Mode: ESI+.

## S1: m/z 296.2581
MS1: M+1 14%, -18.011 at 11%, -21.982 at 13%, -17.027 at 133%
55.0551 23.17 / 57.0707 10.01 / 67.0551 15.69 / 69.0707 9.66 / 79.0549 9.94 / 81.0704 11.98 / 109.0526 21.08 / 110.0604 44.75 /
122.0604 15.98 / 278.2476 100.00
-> Ion formula C18H34NO2+; adduct and structure open. Confidence 0.99. Retention 9.0 min. Energy setting: 60.
Annotated peaks: 122.0604: C7H8NO+ | 110.0604: C6H8NO+ | 109.0526: C6H7NO+• | 81.0704: C6H9+ | 79.0549: C6H7+ | 69.0707: C5H9+ | 67.0551: C5H7+ | 57.0707: C4H9+ | 55.0551: C4H7+

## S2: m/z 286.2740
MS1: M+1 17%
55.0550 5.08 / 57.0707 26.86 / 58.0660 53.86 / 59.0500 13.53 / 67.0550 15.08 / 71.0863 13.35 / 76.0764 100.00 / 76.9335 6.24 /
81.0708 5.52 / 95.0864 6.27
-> [M+H]+ of C17H35NO2; a weak lead is N-(2-hydroxypropyl)tetradecanamide, CCCCCCCCCCCCCC(=O)NCC(C)O or something close to it. Class: Fatty Acyls. Confidence 0.56. Retention 9.1 min. Energy setting: 60.
Candidates for C17H35NO2 [M+H]+, with the chance of each: N-(2-hydroxypropyl)tetradecanamide, CCCCCCCCCCCCCC(=O)NCC(C)O (56%) | none of these (44%)
Annotated peaks: 95.0864: C7H11+ | 81.0708: C6H9+ | 76.0764: C3H10NO+ | 71.0863: C5H11+ | 67.0550: C5H7+ | 59.0500: C3H7O+ | 58.0660: C3H8N+ | 57.0707: C4H9+ | 55.0550: C4H7+

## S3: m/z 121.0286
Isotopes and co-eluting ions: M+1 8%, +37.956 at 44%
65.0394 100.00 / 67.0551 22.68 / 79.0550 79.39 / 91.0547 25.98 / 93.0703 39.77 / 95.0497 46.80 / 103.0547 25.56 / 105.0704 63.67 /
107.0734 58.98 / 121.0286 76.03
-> Ion formula C7H5O2+; adduct and structure open. Some main peaks are unassigned, so the spectrum may be mixed. Retention 9.1 min. Energy setting: 60.

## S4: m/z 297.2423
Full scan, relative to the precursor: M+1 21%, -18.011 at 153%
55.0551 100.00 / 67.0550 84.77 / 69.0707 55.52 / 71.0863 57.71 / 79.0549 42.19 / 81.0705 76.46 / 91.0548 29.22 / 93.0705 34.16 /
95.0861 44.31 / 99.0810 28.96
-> A weak lead: FA 18:2;O, C18H32O3, [M+H]+. Confidence 0.60. Retention 9.1 min. Energy setting: 60.
Annotated peaks: 99.0810: C6H11O+ | 95.0861: C7H11+ | 93.0705: C7H9+ | 91.0548: C7H7+ | 81.0705: C6H9+ | 79.0549: C6H7+ | 71.0863: C5H11+ | 69.0707: C5H9+ | 67.0550: C5H7+ | 55.0551: C4H7+

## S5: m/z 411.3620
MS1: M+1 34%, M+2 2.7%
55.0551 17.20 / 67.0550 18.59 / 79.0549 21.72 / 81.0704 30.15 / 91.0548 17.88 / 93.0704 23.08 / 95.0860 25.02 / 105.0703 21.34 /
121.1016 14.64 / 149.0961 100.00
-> Likely formula C29H46O ([M+H]+, ion C29H47O+). Class: Prenol lipids. Confidence 0.80. Retention 9.2 min. Energy setting: 60.
Candidates for C29H46O [M+H]+, with the chance of each: CC(C)=CCCC(C)CCCC(C)=CCCC1(C)CCc2cc(C)c(C)c(C)c2O1 (13%) | CC(C)=CCCC(C)=CCCC(C)CCCC1(C)CCc2c(C)cc(C)c(C)c2O1 (in silico) (7%) | none of these (80%)
Annotated peaks: 149.0961: C10H13O+ | 121.1016: C9H13+ | 105.0703: C8H9+ | 95.0860: C7H11+ | 93.0704: C7H9+ | 91.0548: C7H7+ | 81.0704: C6H9+ | 79.0549: C6H7+ | 67.0550: C5H7+ | 55.0551: C4H7+

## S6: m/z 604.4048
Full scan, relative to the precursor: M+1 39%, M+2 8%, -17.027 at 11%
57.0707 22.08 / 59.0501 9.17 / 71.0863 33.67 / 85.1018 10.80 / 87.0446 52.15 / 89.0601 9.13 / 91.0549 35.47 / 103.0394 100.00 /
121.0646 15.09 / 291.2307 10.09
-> [M+NH4]+ of C31H54O10; best candidate, uncertain: CCCCCCCCCc1ccc(OCCOCCOCCOCCOCCOCCOCCOCC(=O)O)cc1. Class: Phenol ethers. Confidence 0.69. Retention 9.3 min. Energy setting: 60.
Candidates for C31H54O10 [M+NH4]+, with the chance of each: CCCCCCCCCc1ccc(OCCOCCOCCOCCOCCOCCOCCOCC(=O)O)cc1 (69%) | none of these (31%)
Annotated peaks: 121.0646: C8H9O+ | 103.0394: C4H7O3+ | 91.0549: C7H7+ | 89.0601: C4H9O2+ | 87.0446: C4H7O2+ | 85.1018: C6H13+ | 71.0863: C5H11+ | 59.0501: C3H7O+ | 57.0707: C4H9+

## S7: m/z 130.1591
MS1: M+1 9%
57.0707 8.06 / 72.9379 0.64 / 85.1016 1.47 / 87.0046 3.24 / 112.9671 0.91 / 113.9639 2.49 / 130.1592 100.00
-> Tentative composition C8H20N+. Confidence 0.57. Retention 9.4 min. Energy setting: 60.
Annotated peaks: 130.1592: C8H20N+ (precursor) | 85.1016: C6H13+ | 57.0707: C4H9+

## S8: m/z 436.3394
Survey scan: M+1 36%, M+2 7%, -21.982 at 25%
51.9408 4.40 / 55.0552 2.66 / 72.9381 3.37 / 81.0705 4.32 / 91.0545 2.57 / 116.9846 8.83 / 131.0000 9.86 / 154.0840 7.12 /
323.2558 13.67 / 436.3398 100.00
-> Tentative composition C24H47NNaO4+. Retention 9.4 min. Energy setting: 60.

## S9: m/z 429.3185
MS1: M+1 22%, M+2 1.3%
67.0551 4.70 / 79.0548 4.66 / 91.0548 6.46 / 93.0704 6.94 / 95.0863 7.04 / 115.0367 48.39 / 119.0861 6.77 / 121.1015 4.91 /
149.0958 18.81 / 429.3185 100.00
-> Likely formula C22H46O6 ([M+Na]+, ion C22H46NaO6+). Confidence 0.74. Retention 9.4 min. Energy setting: 60.
Annotated peaks: 429.3185: C22H46NaO6+ (precursor) | 149.0958: C10H13O+ | 121.1015: C9H13+ | 119.0861: C9H11+ | 115.0367: C3H8NaO3+ | 95.0863: C7H11+ | 93.0704: C7H9+ | 91.0548: C7H7+ | 79.0548: C6H7+ | 67.0551: C5H7+

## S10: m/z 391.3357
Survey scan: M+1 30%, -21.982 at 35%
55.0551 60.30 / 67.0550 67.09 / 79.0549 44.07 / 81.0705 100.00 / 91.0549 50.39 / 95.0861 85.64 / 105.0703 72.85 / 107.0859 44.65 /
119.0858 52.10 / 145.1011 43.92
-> Tentative composition C29H43+. Confidence 0.68. Retention 9.4 min. Energy setting: 60.
Annotated peaks: 145.1011: C11H13+ | 119.0858: C9H11+ | 107.0859: C8H11+ | 105.0703: C8H9+ | 95.0861: C7H11+ | 91.0549: C7H7+ | 81.0705: C6H9+ | 79.0549: C6H7+ | 67.0550: C5H7+ | 55.0551: C4H7+

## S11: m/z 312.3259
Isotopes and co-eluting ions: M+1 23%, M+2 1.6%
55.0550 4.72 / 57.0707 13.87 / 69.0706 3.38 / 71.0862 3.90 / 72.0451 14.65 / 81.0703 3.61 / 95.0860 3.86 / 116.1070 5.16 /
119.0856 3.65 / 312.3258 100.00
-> Likely formula C20H41NO ([M+H]+, ion C20H42NO+). Class: Fatty Acyls. Confidence 0.89. Retention 9.4 min. Energy setting: 60.
Candidates for C20H41NO [M+H]+, with the chance of each: N,N-dimethyloctadecanamide, CCCCCCCCCCCCCCCCCC(=O)N(C)C (30%) | none of these (70%)
Annotated peaks: 312.3258: C20H42NO+ (precursor) | 116.1070: C6H14NO+ | 95.0860: C7H11+ | 81.0703: C6H9+ | 72.0451: C3H6NO+ | 71.0862: C5H11+ | 69.0706: C5H9+ | 57.0707: C4H9+ | 55.0550: C4H7+

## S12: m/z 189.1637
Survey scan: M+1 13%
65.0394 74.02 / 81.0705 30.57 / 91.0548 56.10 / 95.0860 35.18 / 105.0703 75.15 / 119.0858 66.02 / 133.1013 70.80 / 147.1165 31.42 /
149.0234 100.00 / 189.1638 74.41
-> Ion formula C14H21+; adduct and structure open. Confidence 1.00. Retention 9.5 min. Energy setting: 60.
Annotated peaks: 189.1638: C14H21+ (precursor) | 147.1165: C11H15+ | 133.1013: C10H13+ | 119.0858: C9H11+ | 105.0703: C8H9+ | 95.0860: C7H11+ | 91.0548: C7H7+ | 81.0705: C6H9+ | 65.0394: C5H5+

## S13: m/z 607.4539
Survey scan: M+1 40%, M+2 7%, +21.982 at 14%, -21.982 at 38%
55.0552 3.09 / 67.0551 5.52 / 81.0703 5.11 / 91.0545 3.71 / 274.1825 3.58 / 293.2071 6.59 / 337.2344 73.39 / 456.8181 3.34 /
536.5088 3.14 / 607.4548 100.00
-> By mass alone: 91.0545 C7H7+, 81.0703 C6H9+. No confident formula. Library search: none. Retention 9.5 min. Energy setting: 60.

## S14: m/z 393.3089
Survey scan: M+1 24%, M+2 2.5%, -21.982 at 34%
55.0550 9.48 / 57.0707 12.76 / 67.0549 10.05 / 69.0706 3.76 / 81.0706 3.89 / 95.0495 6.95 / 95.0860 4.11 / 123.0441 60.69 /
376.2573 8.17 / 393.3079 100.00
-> By mass alone: 123.0441 C7H7O2+, 95.0860 C7H11+, 95.0495 C6H7O+, 81.0706 C6H9+, 69.0706 C5H9+, 67.0549 C5H7+. No confident formula. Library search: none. Retention 9.6 min. Energy setting: 60.

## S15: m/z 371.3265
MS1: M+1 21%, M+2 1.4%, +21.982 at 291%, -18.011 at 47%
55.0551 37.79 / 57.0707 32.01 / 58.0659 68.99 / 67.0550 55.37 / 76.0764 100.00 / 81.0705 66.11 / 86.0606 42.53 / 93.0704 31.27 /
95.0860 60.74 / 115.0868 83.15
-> Tentative composition C21H43N2O3+. Confidence 0.80. Retention 9.6 min. Energy setting: 60.
Annotated peaks: 115.0868: C5H11N2O+ | 95.0860: C7H11+ | 93.0704: C7H9+ | 86.0606: C4H8NO+ | 81.0705: C6H9+ | 76.0764: C3H10NO+ | 67.0550: C5H7+ | 58.0659: C3H8N+ | 57.0707: C4H9+ | 55.0551: C4H7+

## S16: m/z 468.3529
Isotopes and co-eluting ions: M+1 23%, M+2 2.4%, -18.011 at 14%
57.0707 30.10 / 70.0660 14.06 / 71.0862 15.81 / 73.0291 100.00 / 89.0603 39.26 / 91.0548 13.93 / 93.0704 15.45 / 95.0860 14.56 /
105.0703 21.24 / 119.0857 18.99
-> Tentative composition C23H50NO8+. The call may need more than this one scan. Confidence 0.79. Retention 9.6 min. Energy setting: 60.
Annotated peaks: 119.0857: C9H11+ | 105.0703: C8H9+ | 95.0860: C7H11+ | 93.0704: C7H9+ | 91.0548: C7H7+ | 89.0603: C4H9O2+ | 73.0291: C3H5O2+ | 71.0862: C5H11+ | 57.0707: C4H9+

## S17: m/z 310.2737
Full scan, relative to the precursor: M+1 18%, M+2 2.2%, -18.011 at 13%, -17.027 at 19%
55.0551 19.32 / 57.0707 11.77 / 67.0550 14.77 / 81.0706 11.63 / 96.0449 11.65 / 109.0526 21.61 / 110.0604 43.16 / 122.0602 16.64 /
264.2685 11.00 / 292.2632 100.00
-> Ion formula C19H36NO2+; adduct and structure open. Confidence 0.98. Retention 9.6 min. Energy setting: 60.
Annotated peaks: 122.0602: C7H8NO+ | 110.0604: C6H8NO+ | 109.0526: C6H7NO+• | 96.0449: C5H6NO+ | 81.0706: C6H9+ | 67.0550: C5H7+ | 57.0707: C4H9+ | 55.0551: C4H7+

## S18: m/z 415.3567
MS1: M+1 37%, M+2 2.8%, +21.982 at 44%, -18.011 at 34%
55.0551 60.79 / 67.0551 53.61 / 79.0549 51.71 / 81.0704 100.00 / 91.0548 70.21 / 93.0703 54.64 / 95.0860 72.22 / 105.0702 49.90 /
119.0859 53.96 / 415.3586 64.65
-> Likely formula C28H46O2 ([M+H]+, ion C28H47O2+). Confidence 0.70. Retention 9.6 min. Energy setting: 60.
Candidates for C28H46O2 [M+H]+, with the chance of each: C=C1C(=C(C)C=C2CCCC3(C)C2CCC3C(C)CCCC(C)C)CC(O)CC1O (8%) | C=C1C(=CC=C2CCCC3(C)C2CCC3C(C)CCCC(C)C)CC(O)CC1CO (8%) | C=C1C(=CC=C2CCCC3(C)C2CCC3C(C)CCC(C)C(C)C)CC(O)CC1O (3%) | none of these (81%)
Annotated peaks: 415.3586: C28H47O2+ (precursor) | 119.0859: C9H11+ | 105.0702: C8H9+ | 95.0860: C7H11+ | 93.0703: C7H9+ | 91.0548: C7H7+ | 81.0704: C6H9+ | 79.0549: C6H7+ | 67.0551: C5H7+ | 55.0551: C4H7+

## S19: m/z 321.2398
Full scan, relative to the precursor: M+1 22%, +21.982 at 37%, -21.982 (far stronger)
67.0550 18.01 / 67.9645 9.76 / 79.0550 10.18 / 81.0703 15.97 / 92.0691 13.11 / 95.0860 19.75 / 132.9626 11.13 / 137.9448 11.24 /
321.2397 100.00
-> Likely formula C18H34O3 ([M+Na]+, ion C18H34NaO3+). Class: Fatty Acyls. This ion alone may not settle the call. Confidence 0.78. Retention 9.7 min. Energy setting: 60.
Annotated peaks: 321.2397: C18H34NaO3+ (precursor) | 95.0860: C7H11+ | 81.0703: C6H9+ | 79.0550: C6H7+ | 67.0550: C5H7+

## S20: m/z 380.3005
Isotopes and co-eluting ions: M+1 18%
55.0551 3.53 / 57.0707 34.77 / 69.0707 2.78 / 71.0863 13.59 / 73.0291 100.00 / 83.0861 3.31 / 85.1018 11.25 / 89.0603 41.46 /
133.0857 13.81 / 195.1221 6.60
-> Likely formula C19H38O6 ([M+NH4]+, ion C19H42NO6+). Confidence 0.89. Retention 9.7 min. Energy setting: 60.
Annotated peaks: 133.0857: C6H13O3+ | 89.0603: C4H9O2+ | 85.1018: C6H13+ | 73.0291: C3H5O2+ | 71.0863: C5H11+ | 57.0707: C4H9+

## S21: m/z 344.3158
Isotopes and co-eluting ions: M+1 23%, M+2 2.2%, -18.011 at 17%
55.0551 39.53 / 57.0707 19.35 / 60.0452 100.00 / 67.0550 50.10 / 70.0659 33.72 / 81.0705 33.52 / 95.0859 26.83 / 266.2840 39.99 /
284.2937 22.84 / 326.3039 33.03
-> Probably Cer 20:0;O2, C20H41NO3, as [M+H]+. Confidence 0.80. Retention 9.8 min. Energy setting: 60.
Annotated peaks: 95.0859: C7H11+ | 81.0705: C6H9+ | 70.0659: C4H8N+ | 67.0550: C5H7+ | 60.0452: C2H6NO+ | 57.0707: C4H9+ | 55.0551: C4H7+

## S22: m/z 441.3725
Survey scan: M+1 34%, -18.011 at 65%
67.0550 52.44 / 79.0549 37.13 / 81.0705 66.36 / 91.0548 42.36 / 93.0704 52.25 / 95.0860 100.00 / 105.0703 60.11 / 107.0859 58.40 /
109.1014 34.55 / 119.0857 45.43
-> Likely formula C30H48O2 ([M+H]+, ion C30H49O2+). Class: Prenol lipids. Confidence 0.81. Retention 9.8 min. Energy setting: 60.
Candidates for C30H48O2 [M+H]+, with the chance of each: Soyaspongenol C, CC1(C)C=CC2(C)CCC3(C)C(=CCC4C5(C)CCC(O)C(C)(CO)C5CCC43C)C2C1 (8%) | betulone, C=C(C)C1CCC2(CO)CCC3(C)C(CCC4C5(C)CCC(=O)C(C)(C)C5CCC43C)C12 (8%) | allobetulone, CC1(C)CCC23CCC4(C)C(CCC5C6(C)CCC(=O)C(C)(C)C6CCC54C)C2C1OC3 (6%) | none of these (78%)
Annotated peaks: 119.0857: C9H11+ | 109.1014: C8H13+ | 107.0859: C8H11+ | 105.0703: C8H9+ | 95.0860: C7H11+ | 93.0704: C7H9+ | 91.0548: C7H7+ | 81.0705: C6H9+ | 79.0549: C6H7+ | 67.0550: C5H7+

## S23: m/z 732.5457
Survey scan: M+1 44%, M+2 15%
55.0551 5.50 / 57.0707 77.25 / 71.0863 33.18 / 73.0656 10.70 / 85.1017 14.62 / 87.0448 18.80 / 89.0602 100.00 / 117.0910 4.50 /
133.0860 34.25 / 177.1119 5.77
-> [M+NH4]+ of C36H74O13; a weak lead is CCCCCCCCCCCCOCCOCCOCCOCCOCCOCCOCCOCCOCCOCCOCCOCCO or something close to it. Class: Organooxygen compounds. Confidence 0.55. Retention 9.8 min. Energy setting: 60.
Candidates for C36H74O13 [M+NH4]+, with the chance of each: CCCCCCCCCCCCOCCOCCOCCOCCOCCOCCOCCOCCOCCOCCOCCOCCO (55%) | none of these (45%)
Annotated peaks: 177.1119: C8H17O4+ | 133.0860: C6H13O3+ | 117.0910: C6H13O2+ | 89.0602: C4H9O2+ | 87.0448: C4H7O2+ | 85.1017: C6H13+ | 73.0656: C4H9O+ | 71.0863: C5H11+ | 57.0707: C4H9+ | 55.0551: C4H7+

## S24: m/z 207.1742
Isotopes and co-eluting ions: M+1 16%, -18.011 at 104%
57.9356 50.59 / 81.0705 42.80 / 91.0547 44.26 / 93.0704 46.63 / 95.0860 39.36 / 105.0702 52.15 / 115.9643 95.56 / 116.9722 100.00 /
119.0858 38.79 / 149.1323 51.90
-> Likely formula C14H22O ([M+H]+, ion C14H23O+). Confidence 0.74. Retention 9.9 min. Energy setting: 60.
Annotated peaks: 149.1323: C11H17+ | 119.0858: C9H11+ | 105.0702: C8H9+ | 95.0860: C7H11+ | 93.0704: C7H9+ | 91.0547: C7H7+ | 81.0705: C6H9+

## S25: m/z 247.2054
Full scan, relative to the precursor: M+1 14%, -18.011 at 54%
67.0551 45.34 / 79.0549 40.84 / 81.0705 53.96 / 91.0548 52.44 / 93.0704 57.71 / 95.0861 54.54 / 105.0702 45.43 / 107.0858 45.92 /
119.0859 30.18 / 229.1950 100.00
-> Ion formula C17H27O+; adduct and structure open. Confidence 1.00. Retention 9.9 min. Energy setting: 60.
Candidates for C17H26O [M+H]+, with the chance of each: CCC=CCC=CCC=CCC=CCCC(C)=O (in silico) (13%) | none of these (87%)
Annotated peaks: 119.0859: C9H11+ | 107.0858: C8H11+ | 105.0702: C8H9+ | 95.0861: C7H11+ | 93.0704: C7H9+ | 91.0548: C7H7+ | 81.0705: C6H9+ | 79.0549: C6H7+ | 67.0551: C5H7+

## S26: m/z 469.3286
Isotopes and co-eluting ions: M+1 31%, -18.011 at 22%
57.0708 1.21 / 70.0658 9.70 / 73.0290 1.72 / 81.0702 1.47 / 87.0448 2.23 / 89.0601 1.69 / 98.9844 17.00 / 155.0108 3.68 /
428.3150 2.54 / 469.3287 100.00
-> By mass alone: 89.0601 C4H9O2+, 87.0448 C4H7O2+, 81.0702 C6H9+, 73.0290 C3H5O2+, 70.0658 C4H8N+. Often a marker: 70.0658 (proline immonium); isomers are possible. No confident formula. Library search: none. Retention 9.9 min. Energy setting: 60.

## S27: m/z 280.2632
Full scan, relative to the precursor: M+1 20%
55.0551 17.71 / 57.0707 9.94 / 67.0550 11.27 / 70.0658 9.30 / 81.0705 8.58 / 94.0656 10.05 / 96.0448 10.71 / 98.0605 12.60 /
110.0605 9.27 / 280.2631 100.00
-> Likely formula C18H33NO ([M+H]+, ion C18H34NO+). Confidence 0.84. Retention 9.9 min. Energy setting: 60.
Annotated peaks: 280.2631: C18H34NO+ (precursor) | 110.0605: C6H8NO+ | 98.0605: C5H8NO+ | 96.0448: C5H6NO+ | 94.0656: C6H8N+ | 81.0705: C6H9+ | 70.0658: C4H8N+ | 67.0550: C5H7+ | 57.0707: C4H9+ | 55.0551: C4H7+

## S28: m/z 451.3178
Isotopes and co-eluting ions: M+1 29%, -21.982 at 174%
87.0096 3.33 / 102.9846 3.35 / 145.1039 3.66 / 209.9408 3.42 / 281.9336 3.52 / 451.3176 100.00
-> Ion formula C28H44NaO3+; adduct and structure open. This ion alone may not settle the call. Retention 10.0 min. Energy setting: 60.

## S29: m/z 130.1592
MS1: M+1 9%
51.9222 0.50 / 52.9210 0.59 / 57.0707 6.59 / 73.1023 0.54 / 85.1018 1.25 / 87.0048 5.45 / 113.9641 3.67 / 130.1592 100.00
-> Tentative composition C8H20N+. Retention 10.0 min. Energy setting: 60.

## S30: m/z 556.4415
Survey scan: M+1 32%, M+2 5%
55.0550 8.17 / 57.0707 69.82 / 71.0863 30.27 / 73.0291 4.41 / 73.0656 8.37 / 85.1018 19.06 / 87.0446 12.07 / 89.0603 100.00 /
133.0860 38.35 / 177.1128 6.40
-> Likely Octaethylene glycol monododecyl ether, CCCCCCCCCCCCOCCOCCOCCOCCOCCOCCOCCOCCO or a close isomer (C28H58O9, [M+NH4]+). Class: Organooxygen compounds. Confidence 0.74. Retention 10.0 min. Energy setting: 60.
Candidates for C28H58O9 [M+NH4]+, with the chance of each: Octaethylene glycol monododecyl ether, CCCCCCCCCCCCOCCOCCOCCOCCOCCOCCOCCOCCO (74%) | none of these (26%)
Annotated peaks: 177.1128: C8H17O4+ | 133.0860: C6H13O3+ | 89.0603: C4H9O2+ | 87.0446: C4H7O2+ | 85.1018: C6H13+ | 73.0656: C4H9O+ | 73.0291: C3H5O2+ | 71.0863: C5H11+ | 57.0707: C4H9+ | 55.0550: C4H7+

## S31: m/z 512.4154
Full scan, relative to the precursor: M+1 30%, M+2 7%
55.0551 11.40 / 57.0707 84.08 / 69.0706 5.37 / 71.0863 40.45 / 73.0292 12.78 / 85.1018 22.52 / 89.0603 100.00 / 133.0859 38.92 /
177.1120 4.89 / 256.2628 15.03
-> [M+NH4]+ of C26H54O8; a weak lead is Dodecylheptaglycol, CCCCCCCCCCCCOCCOCCOCCOCCOCCOCCOCCO or something close to it. Class: Organooxygen compounds. Confidence 0.52. Retention 10.1 min. Energy setting: 60.
Candidates for C26H54O8 [M+NH4]+, with the chance of each: Dodecylheptaglycol, CCCCCCCCCCCCOCCOCCOCCOCCOCCOCCOCCO (52%) | none of these (48%)
Annotated peaks: 177.1120: C8H17O4+ | 133.0859: C6H13O3+ | 89.0603: C4H9O2+ | 85.1018: C6H13+ | 73.0292: C3H5O2+ | 71.0863: C5H11+ | 69.0706: C5H9+ | 57.0707: C4H9+ | 55.0551: C4H7+

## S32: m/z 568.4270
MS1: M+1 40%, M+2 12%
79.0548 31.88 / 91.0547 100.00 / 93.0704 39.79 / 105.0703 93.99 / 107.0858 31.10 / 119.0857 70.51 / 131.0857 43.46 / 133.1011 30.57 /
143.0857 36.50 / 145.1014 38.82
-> By mass alone: 145.1014 C11H13+, 143.0857 C11H11+, 131.0857 C10H11+, 119.0857 C9H11+, 107.0858 C8H11+, 105.0703 C8H9+, 93.0704 C7H9+, 91.0547 C7H7+, 79.0548 C6H7+. Often a marker: 91.0547 (benzyl or tropylium); isomers are possible. No confident formula. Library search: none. Retention 10.1 min. Energy setting: 60.

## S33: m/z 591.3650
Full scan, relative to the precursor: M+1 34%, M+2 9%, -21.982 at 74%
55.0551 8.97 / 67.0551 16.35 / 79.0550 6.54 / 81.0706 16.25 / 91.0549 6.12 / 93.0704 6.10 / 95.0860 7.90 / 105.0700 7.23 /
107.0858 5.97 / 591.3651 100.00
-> Tentative composition C35H52NaO6+. This ion alone may not settle the call. Confidence 0.86. Retention 10.1 min. Energy setting: 60.
Annotated peaks: 591.3651: C35H52NaO6+ (precursor) | 107.0858: C8H11+ | 105.0700: C8H9+ | 95.0860: C7H11+ | 93.0704: C7H9+ | 91.0549: C7H7+ | 81.0706: C6H9+ | 79.0550: C6H7+ | 67.0551: C5H7+ | 55.0551: C4H7+

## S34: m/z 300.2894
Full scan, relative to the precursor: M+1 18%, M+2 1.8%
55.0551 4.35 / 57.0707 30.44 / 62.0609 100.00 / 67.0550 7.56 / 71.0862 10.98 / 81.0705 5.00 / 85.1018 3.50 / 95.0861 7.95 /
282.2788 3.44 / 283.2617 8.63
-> Likely Palmitoylethanolamide, CCCCCCCCCCCCCCCC(=O)NCCO or a close isomer (C18H37NO2, [M+H]+). Class: Organonitrogen compounds. Confidence 0.88. Retention 10.1 min. Energy setting: 60.
Candidates for C18H37NO2 [M+H]+, with the chance of each: Palmitoylethanolamide, CCCCCCCCCCCCCCCC(=O)NCCO (88%) | none of these (12%)
Annotated peaks: 95.0861: C7H11+ | 81.0705: C6H9+ | 71.0862: C5H11+ | 67.0550: C5H7+ | 62.0609: C2H8NO+ | 57.0707: C4H9+ | 55.0551: C4H7+

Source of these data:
Sample origin: Rattus norvegicus
Acquired on: Thermo Q Exactive Orbitrap
Health: CCl4-induced liver fibrosis
Time: 2 weeks
Dose: 100 mg/kg body weight
Material: feces
Sample: sample source: Sily
Dataset: Bashaga Mongolian medicine anti-liver based on ' intestinal flora-tryptophan metabolism-liver axis ' Study on the mechanism of fiber action
